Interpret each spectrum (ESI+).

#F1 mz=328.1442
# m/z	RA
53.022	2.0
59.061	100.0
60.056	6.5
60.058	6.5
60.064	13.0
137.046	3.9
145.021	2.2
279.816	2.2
Ranked ion formulas (unconfirmed): C21H18N3O+ 0.24. Observed at 212 s. CE 35.

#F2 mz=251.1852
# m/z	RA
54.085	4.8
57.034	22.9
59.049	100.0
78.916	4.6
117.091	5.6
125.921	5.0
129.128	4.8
[M+H]+ of C12H26O5; a weak lead is Tetrapropylene glycol, CC(O)COC(C)COC(C)COC(C)CO or something close to it. Class: Organooxygen compounds. (p = 0.51). Observed at 212 s. CE 35.
Structure candidates for C12H26O5 [M+H]+, most likely first: Tetrapropylene glycol, CC(O)COC(C)COC(C)COC(C)CO: 0.38 | CC(O)COCC(C)OC(C)COCC(C)O: 0.07 | 1-[2-[2-(2-hydroxypropoxy)propoxy]propoxy]propan-2-ol, CC(O)COCC(C)OCC(C)OCC(C)O: 0.06 | 3-[3-[3-(3-hydroxypropoxy)propoxy]propoxy]propan-1-ol, OCCCOCCCOCCCOCCCO: 0.04 | other: 0.45

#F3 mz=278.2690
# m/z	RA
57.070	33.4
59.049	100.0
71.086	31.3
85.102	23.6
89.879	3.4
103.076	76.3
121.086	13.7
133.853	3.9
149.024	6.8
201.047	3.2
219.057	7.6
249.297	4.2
[M+NH4]+ of C15H32O3; a weak lead is 1-[2-(2-methoxyethoxy)ethoxy]decane, CCCCCCCCCCOCCOCCOC or something close to it. (p = 0.52). Observed at 208 s. CE 35.
Structure candidates for C15H32O3 [M+NH4]+, most likely first: 1-[2-(2-methoxyethoxy)ethoxy]decane, CCCCCCCCCCOCCOCCOC: 0.52 | 2-(1-decoxypropan-2-yloxy)ethanol, CCCCCCCCCCOCC(C)OCCO: 0.04 | other: 0.44

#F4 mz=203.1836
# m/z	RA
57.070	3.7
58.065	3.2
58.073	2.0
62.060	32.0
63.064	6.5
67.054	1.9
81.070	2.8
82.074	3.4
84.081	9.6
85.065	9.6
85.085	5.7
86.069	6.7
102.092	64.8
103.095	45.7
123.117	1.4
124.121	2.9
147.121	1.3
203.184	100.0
Composition C11H24NO2+; not identified further. The selected precursor is its M+1 isotope peak. (p = 0.98). Observed at 213 s. CE 35.

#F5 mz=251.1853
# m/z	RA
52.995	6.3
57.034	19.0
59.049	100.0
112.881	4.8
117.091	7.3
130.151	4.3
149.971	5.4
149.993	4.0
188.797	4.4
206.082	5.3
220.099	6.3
[M+H]+ of C12H26O5; a weak lead is Tetrapropylene glycol, CC(O)COC(C)COC(C)COC(C)CO or something close to it. (p = 0.51). Observed at 207 s. CE 35.
Structure candidates for C12H26O5 [M+H]+, most likely first: Tetrapropylene glycol, CC(O)COC(C)COC(C)COC(C)CO: 0.37 | CC(O)COCC(C)OC(C)COCC(C)O: 0.07 | 1-[2-[2-(2-hydroxypropoxy)propoxy]propoxy]propan-2-ol, CC(O)COCC(C)OCC(C)OCC(C)O: 0.06 | 3-[3-[3-(3-hydroxypropoxy)propoxy]propoxy]propan-1-ol, OCCCOCCCOCCCOCCCO: 0.04 | other: 0.46

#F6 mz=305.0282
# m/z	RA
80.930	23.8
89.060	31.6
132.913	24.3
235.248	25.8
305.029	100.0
Composition C10H10KN4O5+; not identified further. This ion alone may not settle the call. Observed at 213 s. CE 35.

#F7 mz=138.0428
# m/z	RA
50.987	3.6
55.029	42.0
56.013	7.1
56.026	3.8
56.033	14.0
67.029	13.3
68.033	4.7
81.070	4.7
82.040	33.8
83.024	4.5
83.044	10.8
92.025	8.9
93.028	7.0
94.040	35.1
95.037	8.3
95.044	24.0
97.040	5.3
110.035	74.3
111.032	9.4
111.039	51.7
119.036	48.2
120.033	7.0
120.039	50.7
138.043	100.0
Not annotated. The spectrum may be mixed. Observed at 209 s. CE 35.

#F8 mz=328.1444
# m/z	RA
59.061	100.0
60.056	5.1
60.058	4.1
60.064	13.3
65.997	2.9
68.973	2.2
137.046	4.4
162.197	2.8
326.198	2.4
Ranked ion formulas (unconfirmed): C21H18N3O+ 0.90. Top candidate: [M+H]+ of C21H17N3O. Observed at 207 s. CE 35.

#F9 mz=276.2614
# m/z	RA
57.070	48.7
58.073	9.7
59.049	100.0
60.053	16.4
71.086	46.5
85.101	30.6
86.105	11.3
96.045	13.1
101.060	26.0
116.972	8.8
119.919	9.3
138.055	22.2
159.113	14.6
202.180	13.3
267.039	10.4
Likely formula C16H34O3 ([M+H]+, ion C16H35O3+). The selected precursor is its M+1 isotope peak. (p = 0.89). Observed at 208 s. CE 35.

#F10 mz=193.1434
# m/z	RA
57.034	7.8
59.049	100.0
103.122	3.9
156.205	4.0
Likely formula C9H20O4 ([M+H]+, ion C9H21O4+). (p = 0.72). Observed at 207 s. CE 35.
Structure candidates for C9H20O4 [M+H]+, most likely first: 2-[2-(2-hydroxypropoxy)propoxy]propan-1-ol, CC(O)COC(C)COC(C)CO: 0.30 | CC(CO)OCCCOCCCO (in silico): 0.03 | other: 0.67

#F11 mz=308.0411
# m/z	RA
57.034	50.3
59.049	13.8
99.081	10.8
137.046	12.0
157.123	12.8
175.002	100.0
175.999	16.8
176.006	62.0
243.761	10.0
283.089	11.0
Not annotated. The spectrum may be mixed. Observed at 210 s. CE 35.

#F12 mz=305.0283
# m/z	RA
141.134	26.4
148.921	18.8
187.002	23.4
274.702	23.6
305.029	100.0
Composition C10H10KN4O5+; not identified further. This ion alone may not settle the call. Observed at 208 s. CE 35.

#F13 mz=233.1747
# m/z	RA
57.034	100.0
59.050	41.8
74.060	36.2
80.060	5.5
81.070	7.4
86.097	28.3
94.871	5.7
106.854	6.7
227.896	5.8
No confident match or formula. Observed at 214 s. CE 35.

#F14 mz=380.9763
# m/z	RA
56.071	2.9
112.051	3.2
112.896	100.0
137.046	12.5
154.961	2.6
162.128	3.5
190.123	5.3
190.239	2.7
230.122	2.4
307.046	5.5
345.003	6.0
Reads as inorganic or metal-containing ion. A better scan would help confirm this. (p = 0.78). Observed at 212 s. CE 35.

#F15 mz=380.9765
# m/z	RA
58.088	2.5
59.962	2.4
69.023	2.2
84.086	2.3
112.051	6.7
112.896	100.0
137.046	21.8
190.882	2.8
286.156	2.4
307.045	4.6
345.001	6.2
Not annotated. Observed at 207 s. CE 35.

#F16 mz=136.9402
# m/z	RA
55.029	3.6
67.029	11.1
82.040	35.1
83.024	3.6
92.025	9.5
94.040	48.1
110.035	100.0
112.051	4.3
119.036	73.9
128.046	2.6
Unknown. The spectrum may be mixed. Observed at 208 s. CE 35.

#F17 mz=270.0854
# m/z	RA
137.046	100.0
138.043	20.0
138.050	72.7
Unassigned. The spectrum may be mixed. Observed at 209 s. CE 35.

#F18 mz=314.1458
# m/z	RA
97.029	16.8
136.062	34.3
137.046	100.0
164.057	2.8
Unknown. The spectrum may be mixed. Observed at 210 s. CE 35.

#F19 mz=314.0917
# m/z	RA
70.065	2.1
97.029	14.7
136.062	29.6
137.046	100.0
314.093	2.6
[M+H]+ of C11H15N5O4S; best candidate, uncertain: 5'-Deoxy-5'-(methylsulfinyl)adenosine, C[S+]([O-])CC1OC(n2cnc3c(N)ncnc32)C(O)C1O. Class: 5'-deoxyribonucleosides. A better scan would help confirm this. (p = 0.66) The spectrum may be mixed. Observed at 209 s. CE 35.
Structure candidates for C11H15N5O4S [M+H]+, most likely first: 5'-Deoxy-5'-(methylsulfinyl)adenosine, C[S+]([O-])CC1OC(n2cnc3c(N)ncnc32)C(O)C1O: 0.66 | other: 0.34

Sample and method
Species: Vibrio cholerae
MS platform: Thermo Fusion Orbitrap
Study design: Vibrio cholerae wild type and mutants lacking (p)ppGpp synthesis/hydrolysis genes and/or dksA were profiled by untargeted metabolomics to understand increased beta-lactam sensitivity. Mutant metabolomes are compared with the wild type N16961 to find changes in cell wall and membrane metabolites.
Sample: material: bacterial cells; strain: N16961 background; method: hilic pos
Project: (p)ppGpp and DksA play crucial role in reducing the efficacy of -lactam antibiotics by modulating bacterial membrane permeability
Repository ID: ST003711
